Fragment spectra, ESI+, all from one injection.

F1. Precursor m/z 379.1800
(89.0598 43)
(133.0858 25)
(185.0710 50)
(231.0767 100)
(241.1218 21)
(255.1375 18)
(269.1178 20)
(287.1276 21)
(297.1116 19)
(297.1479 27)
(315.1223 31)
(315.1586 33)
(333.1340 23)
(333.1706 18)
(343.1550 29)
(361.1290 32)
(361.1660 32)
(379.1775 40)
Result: Fragments with one fitting formula: 89.0598 C4H9O2+. RT = 4.9 min

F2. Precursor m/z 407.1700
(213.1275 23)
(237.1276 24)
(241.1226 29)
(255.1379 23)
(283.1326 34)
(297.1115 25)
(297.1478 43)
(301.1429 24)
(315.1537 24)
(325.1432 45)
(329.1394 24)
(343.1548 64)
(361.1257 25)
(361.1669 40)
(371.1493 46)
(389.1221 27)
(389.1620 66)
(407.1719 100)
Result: C21H27O8+; most likely C21H26O8 as [M+H]+. No structure assigned. RT = 5.0 min.
Fragment ions: 407.1719: precursor; 371.1493: C21H23O6+; 343.1548: C20H23O5+; 329.1394: C19H21O5+; 325.1432: C20H21O4+; 301.1429: C18H21O4+; 297.1478: C19H21O3+; 297.1115: C18H17O4+; 283.1326: C18H19O3+; 255.1379: C17H19O2+; 241.1226: C16H17O2+; 237.1276: C17H17O+; 213.1275: C15H17O+

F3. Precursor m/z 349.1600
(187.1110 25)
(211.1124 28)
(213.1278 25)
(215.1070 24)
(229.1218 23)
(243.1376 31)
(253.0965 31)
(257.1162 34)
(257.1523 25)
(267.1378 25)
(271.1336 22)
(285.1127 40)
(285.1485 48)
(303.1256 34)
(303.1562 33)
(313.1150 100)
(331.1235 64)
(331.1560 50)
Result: No confident match or formula. RT = 5.0 min

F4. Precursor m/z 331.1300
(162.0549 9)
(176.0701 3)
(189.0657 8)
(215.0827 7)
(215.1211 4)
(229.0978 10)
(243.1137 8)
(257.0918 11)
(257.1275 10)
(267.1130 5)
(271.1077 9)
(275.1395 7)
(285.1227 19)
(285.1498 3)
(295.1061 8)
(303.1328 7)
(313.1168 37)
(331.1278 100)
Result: Composition C17H19N2O5+; not identified further. RT = 5.0 min.
Fragment ions: 331.1278: precursor; 285.1227: C16H17N2O3+; 275.1395: C15H19N2O3+; 271.1077: C15H15N2O3+; 267.1130: C16H15N2O2+; 257.1275: C15H17N2O2+; 257.0918: C14H13N2O3+; 243.1137: C14H15N2O2+; 229.0978: C13H13N2O2+; 189.0657: C10H9N2O2+; 176.0701: C10H10NO2+; 162.0549: C9H8NO2+

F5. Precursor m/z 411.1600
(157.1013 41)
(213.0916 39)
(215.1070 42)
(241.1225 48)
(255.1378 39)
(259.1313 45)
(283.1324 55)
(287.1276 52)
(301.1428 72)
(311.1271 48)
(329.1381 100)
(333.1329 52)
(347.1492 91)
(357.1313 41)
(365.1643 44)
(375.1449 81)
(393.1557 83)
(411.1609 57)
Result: Reads as metal adduct ion. RT = 5.0 min

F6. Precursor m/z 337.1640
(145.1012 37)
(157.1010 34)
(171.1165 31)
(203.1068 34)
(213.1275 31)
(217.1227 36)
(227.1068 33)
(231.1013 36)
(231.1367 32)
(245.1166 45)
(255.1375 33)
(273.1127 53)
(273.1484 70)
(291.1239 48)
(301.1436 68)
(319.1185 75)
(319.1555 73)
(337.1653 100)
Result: C18H25O6+; most likely C18H24O6 as [M+H]+. No structure assigned. RT = 5.0 min.
Fragment ions: 337.1653: precursor; 301.1436: C18H21O4+; 273.1484: C17H21O3+; 273.1127: C16H17O4+; 255.1375: C17H19O2+; 245.1166: C15H17O3+; 231.1013: C14H15O3+; 227.1068: C15H15O2+; 217.1227: C14H17O2+; 213.1275: C15H17O+; 203.1068: C13H15O2+; 171.1165: C13H15+; 157.1010: C12H13+

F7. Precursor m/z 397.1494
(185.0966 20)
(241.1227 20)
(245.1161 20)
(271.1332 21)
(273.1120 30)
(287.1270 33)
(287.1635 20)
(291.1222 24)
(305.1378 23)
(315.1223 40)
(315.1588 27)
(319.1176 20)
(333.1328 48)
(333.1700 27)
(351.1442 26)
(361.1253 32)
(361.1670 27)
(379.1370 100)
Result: C19H25O9+; most likely C19H24O9 as [M+H]+. No structure assigned. RT = 5.0 min.
Fragment ions: 351.1442: C18H23O7+; 333.1328: C18H21O6+; 319.1176: C17H19O6+; 315.1223: C18H19O5+; 305.1378: C17H21O5+; 291.1222: C16H19O5+; 287.1270: C17H19O4+; 273.1120: C16H17O4+; 271.1332: C17H19O3+; 241.1227: C16H17O2+; 185.0966: C13H13O+

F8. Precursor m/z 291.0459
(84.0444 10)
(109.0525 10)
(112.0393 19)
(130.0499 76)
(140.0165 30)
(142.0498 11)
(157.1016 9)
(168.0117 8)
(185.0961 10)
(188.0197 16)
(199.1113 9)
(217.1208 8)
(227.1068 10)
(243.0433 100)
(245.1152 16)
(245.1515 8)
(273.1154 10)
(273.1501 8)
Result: Ion formula probably C10H15N2O4S2+. A better scan would help confirm this. RT = 5.0 min.
Fragment ions: 243.0433: C9H11N2O4S+; 188.0197: C7H10NOS2+; 168.0117: C7H6NO2S+; 142.0498: C6H8NO3+; 140.0165: C6H6NOS+; 130.0499: C5H8NO3+; 112.0393: C5H6NO2+; 84.0444: C4H6NO+

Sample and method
Source given for the study: environmental samples
Mass spectrometer: Q Exactive
Method: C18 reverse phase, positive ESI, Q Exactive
Material: seawater dissolved organic matter
Extract: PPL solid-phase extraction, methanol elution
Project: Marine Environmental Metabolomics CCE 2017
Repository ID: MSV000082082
